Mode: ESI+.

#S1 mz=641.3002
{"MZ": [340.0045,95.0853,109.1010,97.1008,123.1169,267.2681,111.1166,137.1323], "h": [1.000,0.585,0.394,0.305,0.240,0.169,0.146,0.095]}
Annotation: Fragments with one fitting formula: 137.1323 C10H17+, 123.1169 C9H15+, 111.1166 C8H15+, 109.1010 C8H13+, 97.1008 C7H13+, 95.0853 C7H11+. No formula scored well. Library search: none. Retention 3169 s.

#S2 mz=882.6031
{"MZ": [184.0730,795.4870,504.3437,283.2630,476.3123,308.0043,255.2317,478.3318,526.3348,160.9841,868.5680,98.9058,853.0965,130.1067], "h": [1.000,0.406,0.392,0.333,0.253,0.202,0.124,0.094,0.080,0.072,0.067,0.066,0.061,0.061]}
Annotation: Best ion formula, uncertain: C45H89NO13P+. Another ion of the same compound would help confirm this. Retention 3153 s.
Peak formulas, by exact mass: 504.3437 C26H51NO6P+; 478.3318 C31H44NO3+; 476.3123 C24H47NO6P+; 283.2630 C18H35O2+; 255.2317 C16H31O2+; 184.0730 C5H15NO4P+; 160.9841 CH6O7P+

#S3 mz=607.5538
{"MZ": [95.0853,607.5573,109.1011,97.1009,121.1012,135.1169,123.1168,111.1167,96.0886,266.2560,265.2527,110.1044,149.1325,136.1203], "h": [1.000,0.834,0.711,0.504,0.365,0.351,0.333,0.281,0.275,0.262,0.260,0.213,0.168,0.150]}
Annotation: Fragments with one fitting formula: 149.1325 C11H17+, 135.1169 C10H15+, 123.1168 C9H15+, 121.1012 C9H13+, 111.1167 C8H15+, 109.1011 C8H13+, 97.1009 C7H13+, 95.0853 C7H11+. Tentative formulas, best first: C41H71N2O+, score 0.16. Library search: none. Retention 3164 s.

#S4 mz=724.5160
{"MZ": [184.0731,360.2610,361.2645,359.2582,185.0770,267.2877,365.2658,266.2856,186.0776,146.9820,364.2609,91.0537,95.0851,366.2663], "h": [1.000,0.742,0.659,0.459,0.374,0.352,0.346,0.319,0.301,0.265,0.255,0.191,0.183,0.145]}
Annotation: Best ion formula, uncertain: C41H73NO7P+. Class: Glycerophospholipids. What was isolated is the M+2 isotope of that ion. Retention 3189 s.

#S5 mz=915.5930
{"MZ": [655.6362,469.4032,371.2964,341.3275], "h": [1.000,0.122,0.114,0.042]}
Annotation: Ion C49H88O13P+, likely [M+H]+ of C49H87O13P; structure open. Class: Glycerophospholipids. A better scan would help confirm this. Retention 3164 s.
Peak formulas, by exact mass: 655.6362 C45H83O2+; 469.4032 C32H53O2+

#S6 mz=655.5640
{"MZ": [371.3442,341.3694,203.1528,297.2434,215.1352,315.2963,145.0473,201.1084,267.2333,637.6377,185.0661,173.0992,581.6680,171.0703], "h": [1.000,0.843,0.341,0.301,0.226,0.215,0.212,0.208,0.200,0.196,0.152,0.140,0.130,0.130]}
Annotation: Composition C43H75O4+; not identified further. A better scan would help confirm this. Much of the strong signal is not assigned to this ion. Retention 3158 s.

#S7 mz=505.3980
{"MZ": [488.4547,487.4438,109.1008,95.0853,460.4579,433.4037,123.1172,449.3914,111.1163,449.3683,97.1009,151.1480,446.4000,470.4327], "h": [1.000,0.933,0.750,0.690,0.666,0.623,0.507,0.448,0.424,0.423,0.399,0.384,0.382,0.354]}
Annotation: Fragments with one fitting formula: 151.1480 C11H19+, 123.1172 C9H15+, 111.1163 C8H15+, 109.1008 C8H13+, 97.1009 C7H13+, 95.0853 C7H11+. No formula scored well. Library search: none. Retention 3187 s.

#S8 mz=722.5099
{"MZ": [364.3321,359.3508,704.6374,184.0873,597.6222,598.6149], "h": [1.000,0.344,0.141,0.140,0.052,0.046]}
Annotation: Composition C41H73NO7P+; not identified further. Class: Glycerophospholipids. A better scan would help confirm this. Retention 3177 s.
Peak formulas, by exact mass: 359.3508 C22H47O3+; 184.0873 C13H12O+•

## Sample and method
Sample origin: Homo sapiens
Instrument: LTQ Orbitrap Velos
This injection: time: 18 hours; material: Calu-3 2B4 cells; method: lipidomics, positive mode; treatment: MERS-CoV expressing RFP infection
Data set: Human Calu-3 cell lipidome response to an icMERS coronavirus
